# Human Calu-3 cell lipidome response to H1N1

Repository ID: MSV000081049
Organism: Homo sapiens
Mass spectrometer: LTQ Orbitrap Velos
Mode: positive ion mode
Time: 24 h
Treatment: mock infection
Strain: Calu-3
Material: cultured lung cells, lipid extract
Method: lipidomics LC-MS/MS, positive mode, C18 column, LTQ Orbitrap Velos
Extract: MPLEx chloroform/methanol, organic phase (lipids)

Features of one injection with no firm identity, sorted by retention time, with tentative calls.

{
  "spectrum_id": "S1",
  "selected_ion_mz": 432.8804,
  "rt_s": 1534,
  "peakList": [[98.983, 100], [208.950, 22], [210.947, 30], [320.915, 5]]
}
Likely inorganic or metal-containing ion.

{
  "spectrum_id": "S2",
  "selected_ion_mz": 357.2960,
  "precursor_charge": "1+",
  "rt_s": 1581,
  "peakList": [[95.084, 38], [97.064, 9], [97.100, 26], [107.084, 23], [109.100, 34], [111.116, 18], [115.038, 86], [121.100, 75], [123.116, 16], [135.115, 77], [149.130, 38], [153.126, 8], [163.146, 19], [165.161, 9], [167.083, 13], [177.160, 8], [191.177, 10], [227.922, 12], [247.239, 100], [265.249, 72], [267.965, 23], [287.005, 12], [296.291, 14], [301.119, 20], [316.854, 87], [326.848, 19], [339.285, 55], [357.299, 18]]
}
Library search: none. No formula scored well. Neutral losses: H2O to 339.285.

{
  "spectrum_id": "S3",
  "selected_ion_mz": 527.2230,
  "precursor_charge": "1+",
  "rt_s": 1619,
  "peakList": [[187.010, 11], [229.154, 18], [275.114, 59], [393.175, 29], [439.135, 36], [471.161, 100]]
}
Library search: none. Tentative formulas, best first: C24H35N2O11+ (82% of fragment height). Neutral losses: C4H8 to 471.161.

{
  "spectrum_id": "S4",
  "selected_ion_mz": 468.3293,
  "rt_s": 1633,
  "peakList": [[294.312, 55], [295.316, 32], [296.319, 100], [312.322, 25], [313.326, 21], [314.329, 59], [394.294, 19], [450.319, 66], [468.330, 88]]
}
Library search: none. No formula scored well. Neutral losses: H2O to 450.319.

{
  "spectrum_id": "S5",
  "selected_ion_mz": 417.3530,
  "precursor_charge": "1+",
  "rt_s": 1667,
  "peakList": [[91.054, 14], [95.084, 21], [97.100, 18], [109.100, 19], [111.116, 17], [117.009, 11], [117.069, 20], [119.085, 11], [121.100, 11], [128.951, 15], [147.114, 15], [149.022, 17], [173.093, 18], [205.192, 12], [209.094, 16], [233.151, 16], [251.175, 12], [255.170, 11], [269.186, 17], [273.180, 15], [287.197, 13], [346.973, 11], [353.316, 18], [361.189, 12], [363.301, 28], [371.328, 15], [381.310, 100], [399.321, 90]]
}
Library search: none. No formula scored well. By mass alone: 121.100 C9H13+, 119.085 C9H11+, 111.116 C8H15+, 91.054 C7H7+.

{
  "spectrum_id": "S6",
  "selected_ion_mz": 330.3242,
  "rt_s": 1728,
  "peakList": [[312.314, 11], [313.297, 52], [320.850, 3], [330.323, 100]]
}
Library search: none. No formula scored well. Neutral losses: NH3 to 313.297, H2O to 312.314.

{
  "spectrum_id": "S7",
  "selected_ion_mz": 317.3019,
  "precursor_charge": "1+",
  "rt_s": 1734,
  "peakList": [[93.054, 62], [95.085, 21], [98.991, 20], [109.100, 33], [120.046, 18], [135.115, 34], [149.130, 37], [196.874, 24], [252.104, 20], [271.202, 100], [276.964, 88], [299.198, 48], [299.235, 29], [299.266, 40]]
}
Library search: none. No formula scored well. By mass alone: 95.085 C7H11+, 93.054 C3H9O3+.

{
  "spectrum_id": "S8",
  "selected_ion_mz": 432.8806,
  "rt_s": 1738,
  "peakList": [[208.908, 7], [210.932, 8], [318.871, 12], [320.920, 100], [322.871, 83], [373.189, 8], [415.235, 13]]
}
Likely inorganic or metal-containing ion. A better scan would help confirm this.
